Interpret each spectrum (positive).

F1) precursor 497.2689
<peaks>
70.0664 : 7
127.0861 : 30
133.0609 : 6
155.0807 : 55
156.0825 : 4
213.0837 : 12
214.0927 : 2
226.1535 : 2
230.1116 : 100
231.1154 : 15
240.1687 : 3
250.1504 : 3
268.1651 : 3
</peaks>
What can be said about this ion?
Tentatively CCC(C)C(NC(=O)C1CCCN1C(=O)CN)C(=O)N1CCCC1C(=O)NC(CC(N)=O)C(=O)O or a related isomer (C22H36N6O7, [M+H]+). Likely class: Polypeptides. (p = 0.52). Observed at 2.6 min.
Ranked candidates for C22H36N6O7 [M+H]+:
  CCC(C)C(NC(=O)C1CCCN1C(=O)CN)C(=O)N1CCCC1C(=O)NC(CC(N)=O)C(=O)O (0.30)
  CC(C)CC(NC(=O)C1CCCN1C(=O)CN)C(=O)N1CCCC1C(=O)NC(CC(N)=O)C(=O)O (in silico) (0.10)
  none of these (0.60)
Fragment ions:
  230.1116 C7H14N6O3+•
  213.0837 C4H13N4O6+
  155.0807 C7H11N2O2+
  133.0609 C4H9N2O3+
  127.0861 C6H11N2O+

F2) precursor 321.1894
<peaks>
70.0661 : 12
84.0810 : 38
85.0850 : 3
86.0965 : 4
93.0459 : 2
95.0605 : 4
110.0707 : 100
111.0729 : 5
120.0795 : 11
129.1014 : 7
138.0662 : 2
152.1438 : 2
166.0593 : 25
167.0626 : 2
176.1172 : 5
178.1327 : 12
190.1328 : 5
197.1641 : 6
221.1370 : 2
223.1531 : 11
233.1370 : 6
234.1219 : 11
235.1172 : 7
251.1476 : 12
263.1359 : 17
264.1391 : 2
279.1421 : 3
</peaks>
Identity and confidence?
By mass alone: 110.0707 C5H8N3+, 84.0810 C5H10N+, 70.0661 C4H8N+. Observed at 2.8 min.

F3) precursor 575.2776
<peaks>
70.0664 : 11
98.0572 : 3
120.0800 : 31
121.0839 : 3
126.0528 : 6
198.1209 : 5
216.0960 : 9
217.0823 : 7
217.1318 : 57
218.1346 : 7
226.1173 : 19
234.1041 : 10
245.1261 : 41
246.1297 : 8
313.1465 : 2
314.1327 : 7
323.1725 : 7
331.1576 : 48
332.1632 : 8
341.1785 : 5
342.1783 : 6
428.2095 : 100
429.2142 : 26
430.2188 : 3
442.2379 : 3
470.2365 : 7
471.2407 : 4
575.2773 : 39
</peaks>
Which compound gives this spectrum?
[M+H]+ of C27H38N6O8; probably NC(=O)CCC(NC(=O)C1CCCN1C(=O)C1CCCN1C(=O)C(N)Cc1ccccc1)C(=O)NC(CO)C(=O)O or a near isomer. Likely class: Polypeptides. (p = 0.76). Observed at 3.0 min.
Ranked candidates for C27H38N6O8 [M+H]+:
  NC(=O)CCC(NC(=O)C1CCCN1C(=O)C1CCCN1C(=O)C(N)Cc1ccccc1)C(=O)NC(CO)C(=O)O (0.76)
  none of these (0.24)
Fragment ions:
  575.2773 C27H39N6O8+ (precursor)
  342.1783 C14H24N5O5+
  341.1785 C10H25N6O7+
  331.1576 C8H23N6O8+
  323.1725 C15H23N4O4+
  120.0800 C8H10N+

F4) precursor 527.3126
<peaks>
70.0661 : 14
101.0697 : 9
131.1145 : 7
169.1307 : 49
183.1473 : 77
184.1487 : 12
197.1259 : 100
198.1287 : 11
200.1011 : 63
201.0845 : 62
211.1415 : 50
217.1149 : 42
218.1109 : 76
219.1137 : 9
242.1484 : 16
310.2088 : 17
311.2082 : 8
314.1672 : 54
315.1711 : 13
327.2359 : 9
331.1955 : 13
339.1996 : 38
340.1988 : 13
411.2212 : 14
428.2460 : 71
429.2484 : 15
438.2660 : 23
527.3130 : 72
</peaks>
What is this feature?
By mass alone: 70.0661 C4H8N+. Observed at 3.1 min.

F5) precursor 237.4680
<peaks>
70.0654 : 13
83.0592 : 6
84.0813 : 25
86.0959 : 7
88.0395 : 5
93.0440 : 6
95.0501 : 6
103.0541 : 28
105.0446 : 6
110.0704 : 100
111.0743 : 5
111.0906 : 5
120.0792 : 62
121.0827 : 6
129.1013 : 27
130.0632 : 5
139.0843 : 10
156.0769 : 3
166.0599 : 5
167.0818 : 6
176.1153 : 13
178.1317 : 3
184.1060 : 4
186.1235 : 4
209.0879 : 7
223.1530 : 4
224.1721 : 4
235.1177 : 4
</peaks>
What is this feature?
Not annotated. Observed at 3.2 min.

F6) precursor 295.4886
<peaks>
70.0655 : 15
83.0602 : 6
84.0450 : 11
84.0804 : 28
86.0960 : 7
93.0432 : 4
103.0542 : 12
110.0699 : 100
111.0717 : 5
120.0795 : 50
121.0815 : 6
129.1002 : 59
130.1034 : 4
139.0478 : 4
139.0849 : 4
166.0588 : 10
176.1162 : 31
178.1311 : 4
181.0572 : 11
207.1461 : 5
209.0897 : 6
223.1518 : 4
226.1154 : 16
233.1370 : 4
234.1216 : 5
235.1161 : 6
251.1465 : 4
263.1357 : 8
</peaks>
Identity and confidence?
By mass alone: 86.0960 C5H12N+, 84.0804 C5H10N+, 84.0450 C4H6NO+, 83.0602 C4H7N2+, 70.0655 C4H8N+. Observed at 3.2 min.

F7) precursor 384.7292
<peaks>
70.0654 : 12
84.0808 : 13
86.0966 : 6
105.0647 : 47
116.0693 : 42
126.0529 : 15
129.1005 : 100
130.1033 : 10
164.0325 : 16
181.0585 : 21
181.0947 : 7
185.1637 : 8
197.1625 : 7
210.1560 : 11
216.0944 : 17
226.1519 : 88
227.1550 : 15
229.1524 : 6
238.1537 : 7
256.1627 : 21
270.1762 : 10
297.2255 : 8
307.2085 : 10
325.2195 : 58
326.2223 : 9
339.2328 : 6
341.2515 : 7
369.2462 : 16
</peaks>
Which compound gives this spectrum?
By mass alone: 86.0966 C5H12N+, 84.0808 C5H10N+, 70.0654 C4H8N+. Observed at 3.3 min.

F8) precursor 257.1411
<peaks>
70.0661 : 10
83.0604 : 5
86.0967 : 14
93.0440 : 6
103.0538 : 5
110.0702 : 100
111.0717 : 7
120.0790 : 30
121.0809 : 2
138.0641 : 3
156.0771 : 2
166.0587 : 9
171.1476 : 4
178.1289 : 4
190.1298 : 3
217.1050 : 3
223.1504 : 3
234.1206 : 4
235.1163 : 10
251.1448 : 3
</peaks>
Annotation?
By mass alone: 86.0967 C5H12N+, 83.0604 C4H7N2+, 70.0661 C4H8N+. Observed at 3.3 min.

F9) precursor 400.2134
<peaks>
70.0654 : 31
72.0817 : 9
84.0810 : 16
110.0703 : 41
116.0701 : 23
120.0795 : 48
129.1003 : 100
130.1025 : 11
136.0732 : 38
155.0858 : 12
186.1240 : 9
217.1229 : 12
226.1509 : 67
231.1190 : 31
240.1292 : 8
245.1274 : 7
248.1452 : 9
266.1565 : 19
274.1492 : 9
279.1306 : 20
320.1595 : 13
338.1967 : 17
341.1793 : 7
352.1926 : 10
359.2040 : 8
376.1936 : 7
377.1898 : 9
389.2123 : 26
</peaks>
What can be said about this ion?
By mass alone: 155.0858 C12H11+, 116.0701 C5H10NO2+, 84.0810 C5H10N+, 72.0817 C4H10N+, 70.0654 C4H8N+. Observed at 3.5 min.

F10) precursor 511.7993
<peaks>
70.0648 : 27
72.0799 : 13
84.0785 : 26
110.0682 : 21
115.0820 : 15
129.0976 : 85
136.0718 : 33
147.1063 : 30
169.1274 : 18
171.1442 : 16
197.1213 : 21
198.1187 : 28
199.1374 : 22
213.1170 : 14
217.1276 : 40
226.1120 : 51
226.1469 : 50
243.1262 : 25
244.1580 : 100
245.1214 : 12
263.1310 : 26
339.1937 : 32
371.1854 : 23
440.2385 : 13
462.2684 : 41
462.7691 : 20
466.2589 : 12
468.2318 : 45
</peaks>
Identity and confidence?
By mass alone: 72.0799 C4H10N+, 70.0648 C4H8N+. Observed at 3.9 min.

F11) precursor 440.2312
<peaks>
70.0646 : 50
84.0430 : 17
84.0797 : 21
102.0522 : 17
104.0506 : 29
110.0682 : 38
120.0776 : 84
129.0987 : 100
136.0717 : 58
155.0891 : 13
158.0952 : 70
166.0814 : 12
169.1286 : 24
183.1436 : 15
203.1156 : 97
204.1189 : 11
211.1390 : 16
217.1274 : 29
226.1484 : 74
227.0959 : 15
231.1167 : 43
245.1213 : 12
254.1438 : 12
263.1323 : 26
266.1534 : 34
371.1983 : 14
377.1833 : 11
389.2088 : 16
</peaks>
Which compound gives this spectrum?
By mass alone: 84.0797 C5H10N+, 70.0646 C4H8N+. Observed at 4.0 min.

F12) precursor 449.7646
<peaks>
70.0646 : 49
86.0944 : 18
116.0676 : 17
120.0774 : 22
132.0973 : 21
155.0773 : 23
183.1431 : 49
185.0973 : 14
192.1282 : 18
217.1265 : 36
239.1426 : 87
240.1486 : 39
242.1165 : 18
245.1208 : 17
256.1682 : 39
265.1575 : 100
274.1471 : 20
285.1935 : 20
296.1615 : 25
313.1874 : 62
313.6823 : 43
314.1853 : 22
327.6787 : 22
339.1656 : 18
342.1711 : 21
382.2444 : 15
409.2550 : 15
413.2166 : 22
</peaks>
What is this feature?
By mass alone: 70.0646 C4H8N+. Observed at 4.4 min.

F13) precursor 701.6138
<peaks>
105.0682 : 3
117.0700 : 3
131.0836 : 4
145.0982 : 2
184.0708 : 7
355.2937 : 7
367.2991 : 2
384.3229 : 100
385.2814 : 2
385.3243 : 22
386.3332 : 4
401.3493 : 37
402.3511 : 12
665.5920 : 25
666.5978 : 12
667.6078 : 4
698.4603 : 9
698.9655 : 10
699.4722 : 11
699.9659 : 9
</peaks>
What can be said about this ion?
Ion formula probably C44H81N2O4+. A better scan would help confirm this. (p = 0.75). Observed at 9.6 min.
Ranked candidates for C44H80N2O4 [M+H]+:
  CCCCCCC(O)CCCCCCCCCCC(=O)NCc1cccc(CNC(=O)CCCCCCCCCCC(O)CCCCCC)c1 (0.17)
  none of these (0.83)
Fragment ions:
  355.2937 C20H39N2O3+

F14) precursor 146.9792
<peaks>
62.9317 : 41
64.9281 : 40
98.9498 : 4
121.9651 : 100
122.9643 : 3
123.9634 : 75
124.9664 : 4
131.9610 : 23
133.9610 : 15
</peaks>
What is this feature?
Likely inorganic or metal-containing ion. (p = 0.80). Observed at 10.0 min.

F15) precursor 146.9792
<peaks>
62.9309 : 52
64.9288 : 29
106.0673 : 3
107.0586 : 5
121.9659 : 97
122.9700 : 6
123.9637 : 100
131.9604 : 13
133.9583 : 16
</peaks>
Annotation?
Likely inorganic or metal-containing ion. (p = 0.80). Observed at 10.6 min.

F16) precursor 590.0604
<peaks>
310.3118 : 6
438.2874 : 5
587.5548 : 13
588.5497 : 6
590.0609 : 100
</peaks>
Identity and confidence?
Likely inorganic or metal-containing ion. A better scan would help confirm this. (p = 0.78). Observed at 10.8 min.

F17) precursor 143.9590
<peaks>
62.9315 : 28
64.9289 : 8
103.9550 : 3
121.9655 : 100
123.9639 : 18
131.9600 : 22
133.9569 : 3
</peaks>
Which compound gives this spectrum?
Likely inorganic or metal-containing ion. (p = 0.80). Observed at 10.9 min.

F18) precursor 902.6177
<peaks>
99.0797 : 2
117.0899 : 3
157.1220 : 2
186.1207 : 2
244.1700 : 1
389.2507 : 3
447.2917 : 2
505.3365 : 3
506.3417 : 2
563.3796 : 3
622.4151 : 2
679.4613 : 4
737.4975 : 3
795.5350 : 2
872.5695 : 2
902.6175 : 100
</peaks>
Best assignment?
Ion formula probably C48H89NO12P+. A better scan would help confirm this. (p = 0.72). Observed at 11.0 min.
Fragment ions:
  902.6175 C48H89NO12P+ (precursor)
  872.5695 C46H83NO12P+ loss of C2H6
  795.5350 C41H80O12P+
  505.3365 C26H49O9+
  389.2507 C20H37O7+
  244.1700 C16H22NO+
  157.1220 C9H17O2+
  117.0899 C6H13O2+
  99.0797 C6H11O+

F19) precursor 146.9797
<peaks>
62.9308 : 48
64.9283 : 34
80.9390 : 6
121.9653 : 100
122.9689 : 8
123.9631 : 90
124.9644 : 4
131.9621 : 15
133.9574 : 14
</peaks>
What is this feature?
Likely inorganic or metal-containing ion. (p = 0.80). Observed at 11.1 min.

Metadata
Source given for the study: food metagenome
Acquired on: maXis
Study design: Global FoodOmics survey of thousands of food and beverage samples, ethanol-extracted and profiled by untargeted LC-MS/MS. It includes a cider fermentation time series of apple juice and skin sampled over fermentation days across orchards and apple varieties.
Extract: ethanol-water
Material: food
Method: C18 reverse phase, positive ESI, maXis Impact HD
Project: GFOP - Food - Plate1-26;28
